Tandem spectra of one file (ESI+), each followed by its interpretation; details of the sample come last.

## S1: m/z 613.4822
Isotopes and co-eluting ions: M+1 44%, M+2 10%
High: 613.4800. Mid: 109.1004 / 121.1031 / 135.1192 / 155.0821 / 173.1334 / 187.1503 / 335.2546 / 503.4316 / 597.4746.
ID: Composition C39H65O5+; not identified further. A better scan would help confirm this. Much of the strong signal is not assigned to this ion. Retention 3.6 min. CE 20.

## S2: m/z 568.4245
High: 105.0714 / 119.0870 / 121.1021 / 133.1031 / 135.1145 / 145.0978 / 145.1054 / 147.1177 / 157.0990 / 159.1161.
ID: Tentative composition C40H55O2+. The selected precursor is its M+1 isotope peak. Retention 3.5 min. CE 20.

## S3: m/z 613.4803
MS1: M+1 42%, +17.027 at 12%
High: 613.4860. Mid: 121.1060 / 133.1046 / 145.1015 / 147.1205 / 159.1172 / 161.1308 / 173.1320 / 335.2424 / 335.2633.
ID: Tentative composition C39H65O5+. Retention 3.5 min. CE 20.

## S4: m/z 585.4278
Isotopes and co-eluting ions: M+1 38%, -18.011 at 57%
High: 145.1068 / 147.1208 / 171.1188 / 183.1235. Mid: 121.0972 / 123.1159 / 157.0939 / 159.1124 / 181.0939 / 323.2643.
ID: Tentative composition C40H57O3+. Much of the strong signal is not assigned to this ion. Retention 3.4 min. CE 20.

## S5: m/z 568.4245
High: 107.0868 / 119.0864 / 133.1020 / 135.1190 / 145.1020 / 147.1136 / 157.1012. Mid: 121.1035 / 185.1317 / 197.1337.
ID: Tentative composition C40H55O2+. The selected precursor is its M+1 isotope peak. Retention 3.5 min. CE 20.

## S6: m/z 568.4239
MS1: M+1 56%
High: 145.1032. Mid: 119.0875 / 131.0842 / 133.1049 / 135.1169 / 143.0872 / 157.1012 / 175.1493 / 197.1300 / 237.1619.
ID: Small ions: 157.1012 C12H13+, 135.1169 C10H15+. Retention 3.4 min. CE 20.

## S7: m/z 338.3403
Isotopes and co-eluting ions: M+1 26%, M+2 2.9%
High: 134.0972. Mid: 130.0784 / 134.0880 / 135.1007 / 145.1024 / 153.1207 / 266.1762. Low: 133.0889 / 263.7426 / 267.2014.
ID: Tentative composition C22H44NO+. A better scan would help confirm this. Retention 3.5 min. CE 20.

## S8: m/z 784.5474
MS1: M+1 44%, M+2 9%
High: 387.2784 [C24H37NO3+•] / 643.5226 [C41H72O3P+] / 644.5244 [C40H70NO5+] / 784.5429 [C43H79NO9P+ (precursor)]. Mid: 147.1181 / 175.1473 [C13H19+] / 289.2089 / 331.2619 [C22H35O2+] / 387.2990 / 643.5428 [C38H76O5P+].
ID: Tentative composition C43H79NO9P+. A better scan would help confirm this. Retention 3.4 min. CE 20.

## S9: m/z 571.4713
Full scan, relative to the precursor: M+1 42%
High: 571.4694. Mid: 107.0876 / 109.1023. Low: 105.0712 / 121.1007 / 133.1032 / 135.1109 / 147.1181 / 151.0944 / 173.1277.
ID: Tentative composition C37H63O4+. Retention 3.6 min. CE 20.

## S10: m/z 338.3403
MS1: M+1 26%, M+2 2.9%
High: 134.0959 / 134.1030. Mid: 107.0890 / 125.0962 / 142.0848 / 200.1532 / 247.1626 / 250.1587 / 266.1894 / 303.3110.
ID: Tentative composition C22H44NO+. A better scan would help confirm this. Retention 3.5 min. CE 20.

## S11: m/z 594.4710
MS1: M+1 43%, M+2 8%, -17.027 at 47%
High: 121.1009 [C9H13+] / 397.3817 [C29H49+]. Mid: 109.1042 / 161.1355 / 175.1463 / 189.1615 / 215.1839 / 257.2383 / 398.3696 / 398.3933 [C29H50+•].
ID: Likely Daucosterol, CCC(CCC(C)C1CCC2C3CC=C4CC(OC5OC(CO)C(O)C(O)C5O)CCC4(C)C3CCC12C)C(C)C or a close isomer (C35H60O6, [M+NH4]+). Class: Steroids and steroid derivatives. Retention 3.4 min. CE 20.
Ranked candidates for C35H60O6 [M+NH4]+: Daucosterol, CCC(CCC(C)C1CCC2C3CC=C4CC(OC5OC(CO)C(O)C(O)C5O)CCC4(C)C3CCC12C)C(C)C, p=26% | CCC(CCC(C)C1CCC2C3CC=C4CC(OC5OC(O)C(O)C(O)C5CO)CCC4(C)C3CCC12C)C(C)C, p=19% | CCC(CCC(C)C1CCC2C3CC=C4C(OC5OC(CO)C(O)C(O)C5O)CCCC4(C)C3CCC12C)C(C)C, p=4% | something else, p=51%

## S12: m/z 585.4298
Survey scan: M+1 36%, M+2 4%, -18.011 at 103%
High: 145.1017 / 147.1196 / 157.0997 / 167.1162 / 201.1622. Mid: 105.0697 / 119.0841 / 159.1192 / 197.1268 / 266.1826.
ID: Tentative composition C40H57O3+. Much of the strong signal is not assigned to this ion. Retention 3.5 min. CE 20.

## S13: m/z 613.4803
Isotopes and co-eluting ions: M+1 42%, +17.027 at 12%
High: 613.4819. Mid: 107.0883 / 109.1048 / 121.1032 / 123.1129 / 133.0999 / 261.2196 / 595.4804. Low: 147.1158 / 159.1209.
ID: Tentative composition C39H65O5+. A better scan would help confirm this. Retention 3.5 min. CE 20.

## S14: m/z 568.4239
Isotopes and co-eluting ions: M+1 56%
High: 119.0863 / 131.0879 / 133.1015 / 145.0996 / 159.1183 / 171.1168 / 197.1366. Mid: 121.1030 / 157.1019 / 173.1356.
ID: Tentative composition C40H55O2+. The selected precursor is its M+1 isotope peak. Retention 3.4 min. CE 20.

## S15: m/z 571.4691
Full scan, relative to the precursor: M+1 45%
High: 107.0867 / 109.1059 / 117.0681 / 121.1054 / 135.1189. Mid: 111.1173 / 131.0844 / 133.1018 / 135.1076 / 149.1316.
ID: Tentative composition C37H63O4+. A better scan would help confirm this. Much of the strong signal is not assigned to this ion. Retention 3.6 min. CE 20.

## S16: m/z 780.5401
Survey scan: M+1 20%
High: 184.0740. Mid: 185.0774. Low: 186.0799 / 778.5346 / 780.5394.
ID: Likely the lipid PC 36:6 (C44H76NO8P, [M+H]+). The selected precursor is its M+2 isotope peak. Retention 3.6 min. CE 20.

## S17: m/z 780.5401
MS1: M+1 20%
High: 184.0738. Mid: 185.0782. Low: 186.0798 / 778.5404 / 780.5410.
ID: Likely the lipid PC 36:6 (C44H76NO8P, [M+H]+). The selected precursor is its M+2 isotope peak. Retention 3.6 min. CE 20.

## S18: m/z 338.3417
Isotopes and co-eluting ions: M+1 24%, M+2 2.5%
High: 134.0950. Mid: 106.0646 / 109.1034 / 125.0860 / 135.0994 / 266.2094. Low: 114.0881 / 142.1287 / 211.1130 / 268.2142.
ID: Tentative composition C22H44NO+. A better scan would help confirm this. Retention 3.5 min. CE 20.

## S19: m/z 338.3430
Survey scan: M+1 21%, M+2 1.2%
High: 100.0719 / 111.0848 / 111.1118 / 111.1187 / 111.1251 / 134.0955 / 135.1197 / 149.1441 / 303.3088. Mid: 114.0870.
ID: Losses from the precursor: H2O + NH3 to 303.3088. Retention 3.4 min. CE 20.

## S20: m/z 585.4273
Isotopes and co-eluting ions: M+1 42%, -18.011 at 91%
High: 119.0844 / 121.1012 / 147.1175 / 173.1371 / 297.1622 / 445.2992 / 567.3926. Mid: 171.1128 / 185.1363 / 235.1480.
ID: Tentative composition C40H57O3+. Much of the strong signal is not assigned to this ion. Retention 3.4 min. CE 20.

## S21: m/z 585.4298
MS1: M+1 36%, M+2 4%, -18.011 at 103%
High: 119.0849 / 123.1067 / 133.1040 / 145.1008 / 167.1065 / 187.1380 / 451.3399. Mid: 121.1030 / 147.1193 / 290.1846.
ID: Tentative composition C40H57O3+. Much of the strong signal is not assigned to this ion. Retention 3.5 min. CE 20.

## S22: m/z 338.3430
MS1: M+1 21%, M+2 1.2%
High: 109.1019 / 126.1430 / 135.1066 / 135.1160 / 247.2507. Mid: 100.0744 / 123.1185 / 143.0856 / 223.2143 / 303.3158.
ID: Small ions: 109.1019 C8H13+. Retention 3.4 min. CE 20.

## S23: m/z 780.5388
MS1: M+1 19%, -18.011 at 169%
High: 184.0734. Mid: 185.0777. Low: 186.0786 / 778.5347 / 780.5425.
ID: Likely the lipid PC 36:6 (C44H76NO8P, [M+H]+). The selected precursor is its M+2 isotope peak. Retention 3.7 min. CE 20.

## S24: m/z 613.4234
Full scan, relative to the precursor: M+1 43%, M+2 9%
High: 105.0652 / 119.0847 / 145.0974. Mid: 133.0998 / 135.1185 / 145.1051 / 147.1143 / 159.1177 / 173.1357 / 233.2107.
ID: Tentative composition C41H57O4+. A better scan would help confirm this. Much of the strong signal is not assigned to this ion. Retention 3.5 min. CE 20.

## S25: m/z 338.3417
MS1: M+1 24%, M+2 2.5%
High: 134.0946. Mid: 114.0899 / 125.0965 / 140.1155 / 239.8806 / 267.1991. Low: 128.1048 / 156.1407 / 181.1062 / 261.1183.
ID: Tentative composition C22H44NO+. A better scan would help confirm this. Retention 3.4 min. CE 20.

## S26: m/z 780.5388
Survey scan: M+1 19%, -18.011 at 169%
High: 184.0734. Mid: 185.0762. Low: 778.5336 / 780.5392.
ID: Likely the lipid PC 36:6 (C44H76NO8P, [M+H]+). The selected precursor is its M+2 isotope peak. Retention 3.6 min. CE 20.

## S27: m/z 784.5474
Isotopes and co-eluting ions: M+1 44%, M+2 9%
High: 643.5308 [C41H71O5+] / 644.5374 [C37H75NO5P+]. Mid: 184.0703 / 331.2689 / 387.2806 / 387.2971 / 595.4717 [C32H68O7P+] / 644.5125 / 646.6331 / 784.5446 [C43H79NO9P+ (precursor)].
ID: Tentative composition C43H79NO9P+. Class: Glycerophospholipids. Retention 3.4 min. CE 20.

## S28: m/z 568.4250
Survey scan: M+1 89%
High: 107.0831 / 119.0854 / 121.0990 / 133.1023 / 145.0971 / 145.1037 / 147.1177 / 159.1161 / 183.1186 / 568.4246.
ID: Small ions: 147.1177 C11H15+, 119.0854 C9H11+. Retention 3.5 min. CE 20.

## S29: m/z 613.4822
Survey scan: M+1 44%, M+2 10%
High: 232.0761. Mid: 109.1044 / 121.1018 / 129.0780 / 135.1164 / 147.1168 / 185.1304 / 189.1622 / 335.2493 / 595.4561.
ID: Tentative composition C39H65O5+. This spectrum alone may not be enough to confirm it. Much of the strong signal is not assigned to this ion. Retention 3.6 min. CE 20.

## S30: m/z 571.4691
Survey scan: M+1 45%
High: 107.0855 [C8H11+] / 109.1012 [C8H13+] / 121.1003 [C9H13+] / 135.1164 [C10H15+] / 173.1330 [C13H17+] / 239.2392. Mid: 105.0714 / 123.1183 / 131.0854 [C10H11+] / 571.4727 [C37H63O4+ (precursor)].
ID: Tentative composition C37H63O4+. Retention 3.6 min. CE 20.

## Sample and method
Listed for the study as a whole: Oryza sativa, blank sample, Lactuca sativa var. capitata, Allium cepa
Instrument: Waters Xevo G2 Q-Tof
This injection: organism: Benincasa hispida; tissue: leaf, stem; cultivar: Hime tougan; growth med: soil (promix and vermiculite)
Study: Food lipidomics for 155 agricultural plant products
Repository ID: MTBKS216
